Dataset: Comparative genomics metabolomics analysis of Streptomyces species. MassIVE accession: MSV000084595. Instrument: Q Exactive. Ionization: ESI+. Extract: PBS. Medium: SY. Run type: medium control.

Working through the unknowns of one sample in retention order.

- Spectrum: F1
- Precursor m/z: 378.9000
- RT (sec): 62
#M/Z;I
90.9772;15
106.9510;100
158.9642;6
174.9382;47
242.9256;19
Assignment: Reads as inorganic or metal-containing ion.

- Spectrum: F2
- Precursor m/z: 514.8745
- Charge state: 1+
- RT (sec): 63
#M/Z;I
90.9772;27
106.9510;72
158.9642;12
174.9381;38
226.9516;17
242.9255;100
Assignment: Reads as inorganic or metal-containing ion.

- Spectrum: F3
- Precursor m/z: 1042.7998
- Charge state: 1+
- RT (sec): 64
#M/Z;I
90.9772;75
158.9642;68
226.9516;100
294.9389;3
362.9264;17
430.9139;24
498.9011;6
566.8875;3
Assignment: Likely salt cluster ion: C15H11O26F6Na14+.

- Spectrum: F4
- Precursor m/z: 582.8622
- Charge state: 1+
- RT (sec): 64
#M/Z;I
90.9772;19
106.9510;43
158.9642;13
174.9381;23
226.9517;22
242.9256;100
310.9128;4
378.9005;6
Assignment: Reads as inorganic or metal-containing ion.

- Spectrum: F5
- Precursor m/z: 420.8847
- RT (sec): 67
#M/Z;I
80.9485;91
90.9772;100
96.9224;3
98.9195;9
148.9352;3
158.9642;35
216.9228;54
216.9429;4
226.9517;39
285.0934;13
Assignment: Reads as inorganic or metal-containing ion.

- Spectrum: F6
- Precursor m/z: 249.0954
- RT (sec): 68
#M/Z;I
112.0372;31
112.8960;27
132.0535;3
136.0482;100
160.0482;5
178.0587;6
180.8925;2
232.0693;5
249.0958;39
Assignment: [M+Na]+ of C9H14N4O3, probably Carnosine, NCCC(=O)NC(Cc1cnc[nH]1)C(=O)O. Likely class: Peptidomimetics.
Assigned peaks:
249.0958 precursor
232.0693 C9H11N3NaO3+ (loss of NH3)
178.0587 C6H9N3NaO2+ (loss of C3H5NO)
160.0482 C6H7N3NaO+ (loss of C3H7NO2)
136.0482 C4H7N3NaO+
112.0372 C3H7NNaO2+
Possible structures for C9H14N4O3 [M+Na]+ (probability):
Carnosine, NCCC(=O)NC(Cc1cnc[nH]1)C(=O)O: 0.72
none of these: 0.28

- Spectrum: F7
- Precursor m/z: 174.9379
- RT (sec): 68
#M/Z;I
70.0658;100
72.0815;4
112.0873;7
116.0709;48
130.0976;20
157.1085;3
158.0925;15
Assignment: Likely salt cluster ion: C2H2O4Na2K+. This scan alone may not settle the call.

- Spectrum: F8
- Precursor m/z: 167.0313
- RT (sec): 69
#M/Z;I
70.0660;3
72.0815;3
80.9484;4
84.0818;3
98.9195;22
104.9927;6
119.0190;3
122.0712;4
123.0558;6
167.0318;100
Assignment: No formula scored well. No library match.

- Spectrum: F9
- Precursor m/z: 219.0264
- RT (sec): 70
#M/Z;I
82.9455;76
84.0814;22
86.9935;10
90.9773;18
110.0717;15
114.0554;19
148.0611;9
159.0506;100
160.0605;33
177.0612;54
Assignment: Low-mass fragments fit 114.0554 C5H8NO2+, 110.0717 C5H8N3+. Often a marker: 110.0717 (histidine immonium); isomers are possible. No formula scored well. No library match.

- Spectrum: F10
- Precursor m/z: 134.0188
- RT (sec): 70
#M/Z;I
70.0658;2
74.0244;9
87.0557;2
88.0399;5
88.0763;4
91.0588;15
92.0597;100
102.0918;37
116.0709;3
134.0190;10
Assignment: No formula scored well. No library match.

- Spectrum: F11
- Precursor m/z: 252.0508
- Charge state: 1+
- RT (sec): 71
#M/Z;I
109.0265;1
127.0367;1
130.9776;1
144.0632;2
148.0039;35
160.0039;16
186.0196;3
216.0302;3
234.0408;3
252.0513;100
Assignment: [M+Na]+ of C6H15NO6S; best candidate, uncertain: TES, O=S(=O)(O)CCNC(CO)(CO)CO. Likely class: Organic sulfonic acids and derivatives.
Assigned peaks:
252.0513 precursor
234.0408 C6H13NNaO5S+ (loss of H2O)
160.0039 C3H7NNaO3S+ (loss of C3H8O3)
148.0039 C2H7NNaO3S+
144.0632 C4H11NNaO3+
130.9776 C2H4NaO3S+
Possible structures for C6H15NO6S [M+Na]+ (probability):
TES, O=S(=O)(O)CCNC(CO)(CO)CO: 0.54
O=S(=O)(O)CCNCC(O)C(O)CO: 0.13
O=S(=O)(O)CCNCC(O)(CO)CO (in silico): 0.04
none of these: 0.29

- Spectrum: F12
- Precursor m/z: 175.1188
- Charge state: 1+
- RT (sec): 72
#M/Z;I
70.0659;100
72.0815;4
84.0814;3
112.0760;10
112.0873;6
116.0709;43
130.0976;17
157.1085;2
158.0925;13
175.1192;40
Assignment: [M+H]+ of C6H14N4O2, probably Arginine, NC(N)=NCCCC(N)C(=O)O. Likely class: Carboxylic acids and derivatives.
Assigned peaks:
175.1192 precursor
158.0925 C6H12N3O2+ (loss of NH3)
130.0976 C5H12N3O+ (loss of CH3NO)
116.0709 C5H10NO2+ (piece *CCCC(N)C(=O)O)
112.0873 C5H10N3+ (loss of CH5NO2)
72.0815 C4H10N+
70.0659 C4H8N+
Possible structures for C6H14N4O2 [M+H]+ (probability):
Arginine, NC(N)=NCCCC(N)C(=O)O: 0.84
none of these: 0.16

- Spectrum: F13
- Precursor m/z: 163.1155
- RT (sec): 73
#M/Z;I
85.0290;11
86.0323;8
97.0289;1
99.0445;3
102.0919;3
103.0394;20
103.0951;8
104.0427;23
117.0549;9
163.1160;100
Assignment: Ion formula C7H16NO3+; adduct and structure open. What was isolated is the M+1 isotope of that ion.

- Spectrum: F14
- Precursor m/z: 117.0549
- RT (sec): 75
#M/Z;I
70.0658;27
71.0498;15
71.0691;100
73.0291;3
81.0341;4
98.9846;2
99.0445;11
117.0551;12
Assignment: Neutral losses: H2O to 99.0445, CH2O2 to 71.0498. Low-mass fragments fit 99.0445 C5H7O2+, 71.0498 C4H7O+. No formula scored well. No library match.

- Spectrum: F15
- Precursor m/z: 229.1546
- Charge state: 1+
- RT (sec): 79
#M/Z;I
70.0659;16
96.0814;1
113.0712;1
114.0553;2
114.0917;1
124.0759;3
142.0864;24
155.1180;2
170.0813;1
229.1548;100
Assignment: Tentatively Tmap, CC(C(=O)N1CCCC1C(=O)[O-])[N+](C)(C)C or a related isomer (C11H21N2O3, [M]+). Likely class: Carboxylic acids and derivatives.
Assigned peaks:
229.1548 precursor
170.0813 C8H12NO3+ (loss of C3H9N)
155.1180 C8H15N2O+ (loss of C3H6O2)
142.0864 C7H12NO2+ (loss of C4H9NO)
124.0759 C7H10NO+
114.0917 C6H12NO+
114.0553 C5H8NO2+
113.0712 C5H9N2O+
70.0659 C4H8N+
Possible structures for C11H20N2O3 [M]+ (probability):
Tmap, CC(C(=O)N1CCCC1C(=O)[O-])[N+](C)(C)C: 0.50
none of these: 0.50

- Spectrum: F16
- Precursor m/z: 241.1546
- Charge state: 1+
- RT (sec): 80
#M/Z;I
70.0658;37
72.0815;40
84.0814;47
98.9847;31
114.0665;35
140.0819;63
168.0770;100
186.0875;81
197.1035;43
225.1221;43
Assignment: Ion formula probably C12H21N2O3+. This scan alone may not settle the call.

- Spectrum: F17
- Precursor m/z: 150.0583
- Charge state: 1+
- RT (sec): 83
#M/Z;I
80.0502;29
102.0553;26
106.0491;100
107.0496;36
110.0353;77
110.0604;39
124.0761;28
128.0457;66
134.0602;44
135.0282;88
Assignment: Ion formula probably C5H12NO2S+. Much of the strong signal is not assigned to this ion.

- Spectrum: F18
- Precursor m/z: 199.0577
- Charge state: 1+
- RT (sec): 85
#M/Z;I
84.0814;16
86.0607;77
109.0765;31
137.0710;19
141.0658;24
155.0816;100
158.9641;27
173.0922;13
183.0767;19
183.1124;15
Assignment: Low-mass fragments fit 141.0658 C6H9N2O2+. No formula scored well. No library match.

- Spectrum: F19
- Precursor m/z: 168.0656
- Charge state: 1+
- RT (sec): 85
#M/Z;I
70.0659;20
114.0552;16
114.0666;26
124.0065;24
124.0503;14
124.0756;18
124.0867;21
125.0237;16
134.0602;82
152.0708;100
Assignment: Ion formula C8H10NO3+; adduct and structure open.

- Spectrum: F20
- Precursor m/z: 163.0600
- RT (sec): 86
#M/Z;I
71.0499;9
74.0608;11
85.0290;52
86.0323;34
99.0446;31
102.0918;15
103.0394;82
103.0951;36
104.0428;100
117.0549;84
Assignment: Ion formula C6H11O5+; adduct and structure open.
Assigned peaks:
117.0549 C5H9O3+ (loss of CH2O2)
103.0394 C4H7O3+ (loss of C2H4O2)
99.0446 C5H7O2+ (loss of CH2O2 + H2O)
85.0290 C4H5O2+ (loss of C2H6O3)
71.0499 C4H7O+ (loss of C2H4O4)

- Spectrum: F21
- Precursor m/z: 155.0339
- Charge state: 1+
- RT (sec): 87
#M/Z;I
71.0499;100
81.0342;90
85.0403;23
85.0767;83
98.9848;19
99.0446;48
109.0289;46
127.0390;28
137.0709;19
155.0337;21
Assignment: Neutral losses: CO to 127.0390, CH2O2 to 109.0289, C2H2O3 to 81.0342. Low-mass fragments fit 127.0390 C6H7O3+, 109.0289 C6H5O2+, 99.0446 C5H7O2+, 85.0403 C3H5N2O+, 81.0342 C5H5O+, 71.0499 C4H7O+. No formula scored well. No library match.

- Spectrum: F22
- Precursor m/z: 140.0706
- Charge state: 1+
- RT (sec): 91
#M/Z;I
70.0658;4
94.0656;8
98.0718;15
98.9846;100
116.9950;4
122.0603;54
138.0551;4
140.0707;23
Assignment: Ion formula C7H10NO2+; adduct and structure open. This scan alone may not settle the call.

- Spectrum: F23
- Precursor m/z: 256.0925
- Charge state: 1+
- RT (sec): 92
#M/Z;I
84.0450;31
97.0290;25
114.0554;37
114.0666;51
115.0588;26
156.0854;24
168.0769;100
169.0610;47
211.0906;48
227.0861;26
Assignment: Low-mass fragments fit 169.0610 C7H9N2O3+, 168.0769 C7H10N3O2+, 114.0666 C4H8N3O+, 114.0554 C5H8NO2+, 97.0290 C5H5O2+, 84.0450 C4H6NO+. Often a marker: 84.0450 (glutamate or glutamine fragment); isomers are possible. No formula scored well. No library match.

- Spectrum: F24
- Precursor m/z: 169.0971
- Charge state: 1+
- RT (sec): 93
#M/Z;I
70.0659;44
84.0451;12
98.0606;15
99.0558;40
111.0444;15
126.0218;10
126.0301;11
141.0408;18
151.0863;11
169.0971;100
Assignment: [M+H]+ of C8H12N2O2; best candidate, uncertain: Cyclo(-Ala-Pro), CC1N=C(O)C2CCCN2C1=O. This scan alone may not settle the call.
Assigned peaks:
169.0971 precursor
151.0863 C8H11N2O+ (loss of H2O)
111.0444 C6H7O2+ (loss of C2H6N2)
99.0558 C4H7N2O+ (loss of C4H6O)
98.0606 C5H8NO+ (loss of C3H5NO)
84.0451 C4H6NO+ (loss of C4H7NO)
70.0659 C4H8N+ (loss of C4H5NO2)
Possible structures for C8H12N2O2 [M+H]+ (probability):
Cyclo(-Ala-Pro), CC1N=C(O)C2CCCN2C1=O: 0.57
none of these: 0.43

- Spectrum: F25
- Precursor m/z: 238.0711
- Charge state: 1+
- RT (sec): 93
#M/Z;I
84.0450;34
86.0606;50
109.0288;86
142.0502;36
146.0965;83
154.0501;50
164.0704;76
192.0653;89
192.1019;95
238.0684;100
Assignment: Neutral losses: CH2O2 to 192.0653, C2H2O3 to 164.0704, C5H7NO3 to 109.0288. Low-mass fragments fit 154.0501 C7H8NO3+, 142.0502 C6H8NO3+, 109.0288 C6H5O2+, 86.0606 C4H8NO+, 84.0450 C4H6NO+. Often a marker: 84.0450 (glutamate or glutamine fragment); isomers are possible. No formula scored well. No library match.

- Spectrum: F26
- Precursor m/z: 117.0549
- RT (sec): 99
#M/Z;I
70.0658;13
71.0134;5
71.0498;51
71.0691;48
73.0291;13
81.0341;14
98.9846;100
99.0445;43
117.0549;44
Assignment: Neutral losses: H2O to 99.0445, 2 H2O to 81.0341, CH2O2 to 71.0498. Low-mass fragments fit 99.0445 C5H7O2+, 73.0291 C3H5O2+, 71.0498 C4H7O+, 71.0134 C3H3O2+. No formula scored well. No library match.

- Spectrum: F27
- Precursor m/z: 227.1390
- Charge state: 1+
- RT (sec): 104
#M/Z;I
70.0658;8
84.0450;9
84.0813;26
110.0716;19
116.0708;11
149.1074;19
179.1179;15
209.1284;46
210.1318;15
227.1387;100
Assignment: Likely formula C11H18N2O3 ([M+H]+, ion C11H19N2O3+). This scan alone may not settle the call.
Assigned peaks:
227.1387 precursor
209.1284 C11H17N2O2+ (loss of H2O)
179.1179 C10H15N2O+ (loss of CH4O2)
149.1074 C9H13N2+ (loss of C2H6O3)
116.0708 C5H10NO2+
84.0813 C5H10N+
84.0450 C4H6NO+
70.0658 C4H8N+

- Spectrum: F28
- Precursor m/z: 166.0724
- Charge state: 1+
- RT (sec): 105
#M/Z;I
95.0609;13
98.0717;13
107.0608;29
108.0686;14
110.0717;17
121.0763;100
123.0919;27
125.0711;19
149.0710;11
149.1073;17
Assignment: Ion formula probably C6H8N5O+. Much of the strong signal is not assigned to this ion.

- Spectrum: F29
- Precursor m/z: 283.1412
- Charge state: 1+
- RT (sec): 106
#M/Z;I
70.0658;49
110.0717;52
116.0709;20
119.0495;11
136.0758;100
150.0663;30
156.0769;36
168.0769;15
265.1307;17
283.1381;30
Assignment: Ion formula probably C12H19N4O4+. This scan alone may not settle the call.
Assigned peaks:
283.1381 precursor
265.1307 C12H17N4O3+ (loss of H2O)
168.0769 C7H10N3O2+
156.0769 C6H10N3O2+
150.0663 C7H8N3O+
136.0758 C8H10NO+
119.0495 C8H7O+
116.0709 C5H10NO2+
110.0717 C5H8N3+
70.0658 C4H8N+

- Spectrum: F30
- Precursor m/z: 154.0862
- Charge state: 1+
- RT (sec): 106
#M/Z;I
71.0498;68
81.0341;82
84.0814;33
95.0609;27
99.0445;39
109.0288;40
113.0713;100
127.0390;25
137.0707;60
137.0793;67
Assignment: Ion formula C8H12NO2+; adduct and structure open. Much of the strong signal is not assigned to this ion.
